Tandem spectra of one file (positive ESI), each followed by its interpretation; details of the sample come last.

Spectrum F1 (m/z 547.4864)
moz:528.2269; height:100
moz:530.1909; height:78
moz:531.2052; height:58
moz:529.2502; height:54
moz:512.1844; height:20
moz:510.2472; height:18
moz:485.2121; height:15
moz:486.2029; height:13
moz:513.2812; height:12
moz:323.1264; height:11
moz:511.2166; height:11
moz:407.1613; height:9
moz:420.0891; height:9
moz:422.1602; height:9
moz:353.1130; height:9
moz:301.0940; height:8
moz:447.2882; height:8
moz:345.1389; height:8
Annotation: C32H68O4P+; most likely C32H67O4P as [M+H]+. No structure assigned. Much of the strong signal is not assigned to this ion. Elutes at 535 s.

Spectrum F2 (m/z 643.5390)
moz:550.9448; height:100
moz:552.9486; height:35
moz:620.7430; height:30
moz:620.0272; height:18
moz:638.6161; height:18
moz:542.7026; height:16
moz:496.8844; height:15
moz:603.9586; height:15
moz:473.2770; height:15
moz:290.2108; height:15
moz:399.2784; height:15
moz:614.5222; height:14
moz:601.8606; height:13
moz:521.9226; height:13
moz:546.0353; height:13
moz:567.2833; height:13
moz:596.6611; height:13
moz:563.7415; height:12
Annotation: Likely inorganic or metal-containing ion. Elutes at 1133 s.

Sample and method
Sample origin: Fungi
Acquired on: amaZon X
Study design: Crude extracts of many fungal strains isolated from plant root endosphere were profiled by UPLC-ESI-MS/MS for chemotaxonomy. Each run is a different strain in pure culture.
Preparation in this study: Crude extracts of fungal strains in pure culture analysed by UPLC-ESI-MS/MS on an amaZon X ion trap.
Sample: setting: root endosphere isolate; material: crude extract of pure fungal culture; method: UPLC-ESI-MS/MS, amaZon X
Data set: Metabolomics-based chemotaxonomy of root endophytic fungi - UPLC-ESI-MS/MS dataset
Tags: Endophytes, Fungi
